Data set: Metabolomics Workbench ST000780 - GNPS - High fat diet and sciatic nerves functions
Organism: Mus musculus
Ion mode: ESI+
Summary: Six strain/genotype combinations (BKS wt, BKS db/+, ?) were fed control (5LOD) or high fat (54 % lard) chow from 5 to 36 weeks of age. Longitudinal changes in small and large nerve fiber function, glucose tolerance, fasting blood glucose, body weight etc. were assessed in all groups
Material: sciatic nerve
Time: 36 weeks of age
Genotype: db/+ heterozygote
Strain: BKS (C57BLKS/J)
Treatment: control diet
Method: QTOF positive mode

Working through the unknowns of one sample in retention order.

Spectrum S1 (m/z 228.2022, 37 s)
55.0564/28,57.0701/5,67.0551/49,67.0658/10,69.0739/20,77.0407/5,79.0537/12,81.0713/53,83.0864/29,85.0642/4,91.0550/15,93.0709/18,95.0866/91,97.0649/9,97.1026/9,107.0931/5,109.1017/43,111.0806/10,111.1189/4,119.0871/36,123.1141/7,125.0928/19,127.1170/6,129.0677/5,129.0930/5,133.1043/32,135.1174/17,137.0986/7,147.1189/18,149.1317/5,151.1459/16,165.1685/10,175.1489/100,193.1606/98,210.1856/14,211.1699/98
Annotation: Not annotated.

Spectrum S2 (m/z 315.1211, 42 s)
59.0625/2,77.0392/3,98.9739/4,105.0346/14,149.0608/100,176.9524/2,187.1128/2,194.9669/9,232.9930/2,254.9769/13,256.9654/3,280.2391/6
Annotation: [M+H]+ of C18H18O5; best candidate, uncertain: Diethylene glycol dibenzoate, O=C(OCCOCCOC(=O)c1ccccc1)c1ccccc1. This scan alone may not settle the call.
Possible structures for C18H18O5 [M+H]+ (probability): Diethylene glycol dibenzoate, O=C(OCCOCCOC(=O)c1ccccc1)c1ccccc1 (53%) | none of these (47%)
Fragment ions: m/z 149.0608 C9H9O2+ | m/z 105.0346 C7H5O+

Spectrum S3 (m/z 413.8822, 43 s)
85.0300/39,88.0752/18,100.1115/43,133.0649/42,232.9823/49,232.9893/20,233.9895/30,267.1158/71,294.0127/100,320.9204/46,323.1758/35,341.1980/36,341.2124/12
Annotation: Fragments with one fitting formula: 100.1115 C6H14N+, 88.0752 C4H10NO+.

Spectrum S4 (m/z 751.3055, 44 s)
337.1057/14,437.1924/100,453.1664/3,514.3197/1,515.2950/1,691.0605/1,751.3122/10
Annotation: Formula candidates: C37H52O14P+, score 0.15.

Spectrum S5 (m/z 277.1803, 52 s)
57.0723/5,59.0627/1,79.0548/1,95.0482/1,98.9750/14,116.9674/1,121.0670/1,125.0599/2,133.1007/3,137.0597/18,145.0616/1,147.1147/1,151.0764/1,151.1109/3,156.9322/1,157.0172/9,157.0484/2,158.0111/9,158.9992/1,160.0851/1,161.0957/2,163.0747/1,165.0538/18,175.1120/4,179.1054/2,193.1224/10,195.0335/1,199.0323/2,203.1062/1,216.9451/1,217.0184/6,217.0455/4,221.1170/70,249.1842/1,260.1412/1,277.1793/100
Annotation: Ion C17H25O3+, likely [M+H]+ of C17H24O3; structure open.
Fragment ions: m/z 277.1793 C17H25O3+ (precursor) | m/z 221.1170 C13H17O3+ (C4H8 lost) | m/z 193.1224 C12H17O2+ (C5H8O lost) | m/z 175.1120 C12H15O+ | m/z 165.0538 C9H9O3+ | m/z 137.0597 C8H9O2+

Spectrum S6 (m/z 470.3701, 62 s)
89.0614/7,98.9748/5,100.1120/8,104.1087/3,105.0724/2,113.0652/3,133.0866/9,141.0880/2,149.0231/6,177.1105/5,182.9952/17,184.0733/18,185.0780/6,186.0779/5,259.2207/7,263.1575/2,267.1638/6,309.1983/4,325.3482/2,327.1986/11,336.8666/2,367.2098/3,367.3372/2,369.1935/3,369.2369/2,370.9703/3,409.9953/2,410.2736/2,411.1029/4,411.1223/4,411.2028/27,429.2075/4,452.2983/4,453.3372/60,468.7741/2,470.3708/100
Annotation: Fragments with one fitting formula: 133.0866 C6H13O3+, 100.1120 C6H14N+.

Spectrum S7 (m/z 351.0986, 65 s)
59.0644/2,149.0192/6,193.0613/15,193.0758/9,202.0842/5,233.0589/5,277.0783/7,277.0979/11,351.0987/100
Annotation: Likely Benzyl butyl phthalate, CCCCOC(=O)c1ccccc1C(=O)OCc1ccccc1 or a close isomer (C19H20O4, [M+K]+). Class: Benzene and substituted derivatives. Another ion of the same compound would help confirm this.
Fragment ions: m/z 351.0987 C19H20KO4+ (precursor) | m/z 277.0979 C17H18KO+ (C2H2O3 lost) | m/z 193.0613 C9H14KO2+

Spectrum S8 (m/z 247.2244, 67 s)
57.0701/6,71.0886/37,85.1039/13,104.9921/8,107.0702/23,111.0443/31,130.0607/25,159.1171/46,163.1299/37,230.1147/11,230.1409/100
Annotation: No annotation.

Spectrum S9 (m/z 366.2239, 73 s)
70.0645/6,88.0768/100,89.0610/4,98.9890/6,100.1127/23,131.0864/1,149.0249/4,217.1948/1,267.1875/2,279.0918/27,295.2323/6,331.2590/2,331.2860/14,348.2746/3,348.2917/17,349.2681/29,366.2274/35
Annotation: Fragments with one fitting formula: 100.1127 C6H14N+, 88.0768 C4H10NO+, 70.0645 C4H8N+.

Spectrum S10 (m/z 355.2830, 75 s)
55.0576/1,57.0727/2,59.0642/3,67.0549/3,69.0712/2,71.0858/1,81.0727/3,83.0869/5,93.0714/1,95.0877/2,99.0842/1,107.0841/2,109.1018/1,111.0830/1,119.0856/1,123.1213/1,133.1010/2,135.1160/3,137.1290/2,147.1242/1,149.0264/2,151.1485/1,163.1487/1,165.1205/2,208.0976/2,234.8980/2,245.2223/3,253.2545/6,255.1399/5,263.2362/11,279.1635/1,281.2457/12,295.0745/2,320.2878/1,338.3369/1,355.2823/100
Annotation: Tentative composition C21H39O4+. This scan alone may not settle the call.

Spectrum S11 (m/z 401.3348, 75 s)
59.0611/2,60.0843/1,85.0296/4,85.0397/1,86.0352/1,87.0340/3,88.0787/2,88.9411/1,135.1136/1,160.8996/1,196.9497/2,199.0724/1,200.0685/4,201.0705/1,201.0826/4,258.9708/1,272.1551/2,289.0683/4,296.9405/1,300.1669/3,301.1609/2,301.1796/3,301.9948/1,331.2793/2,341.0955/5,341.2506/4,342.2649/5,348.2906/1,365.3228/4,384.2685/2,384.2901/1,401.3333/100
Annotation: Precursor loses C3H9N to 342.2649. Fragments with one fitting formula: 85.0397 C3H5N2O+, 59.0611 C2H7N2+.

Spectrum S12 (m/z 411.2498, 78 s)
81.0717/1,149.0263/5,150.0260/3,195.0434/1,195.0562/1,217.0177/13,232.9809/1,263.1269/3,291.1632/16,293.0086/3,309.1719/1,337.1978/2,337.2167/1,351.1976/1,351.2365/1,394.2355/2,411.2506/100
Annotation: Tentative composition C21H40KO5+. Another ion of the same compound would help confirm this.

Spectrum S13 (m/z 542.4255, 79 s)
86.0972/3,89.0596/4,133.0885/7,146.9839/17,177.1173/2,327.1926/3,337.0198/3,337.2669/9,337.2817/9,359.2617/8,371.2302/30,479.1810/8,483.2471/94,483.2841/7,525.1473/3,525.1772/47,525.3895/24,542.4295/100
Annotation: Tentative composition C27H60NO9+. This scan alone may not settle the call.

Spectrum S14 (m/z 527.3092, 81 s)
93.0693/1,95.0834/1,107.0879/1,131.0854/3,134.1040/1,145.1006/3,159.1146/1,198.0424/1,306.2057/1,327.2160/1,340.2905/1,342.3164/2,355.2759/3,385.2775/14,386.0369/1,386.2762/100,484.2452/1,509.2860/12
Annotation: Formula candidates: C30H43N2O6+, score 0.17.

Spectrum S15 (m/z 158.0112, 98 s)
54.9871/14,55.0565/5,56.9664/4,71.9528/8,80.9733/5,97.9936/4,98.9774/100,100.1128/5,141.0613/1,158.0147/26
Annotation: Reads as inorganic or metal-containing ion.

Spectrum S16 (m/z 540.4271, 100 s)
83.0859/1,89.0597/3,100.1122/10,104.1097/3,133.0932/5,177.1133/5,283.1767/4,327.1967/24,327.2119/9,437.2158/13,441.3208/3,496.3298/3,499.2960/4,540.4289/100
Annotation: Fragments with one fitting formula: 100.1122 C6H14N+, 89.0597 C4H9O2+, 83.0859 C6H11+.
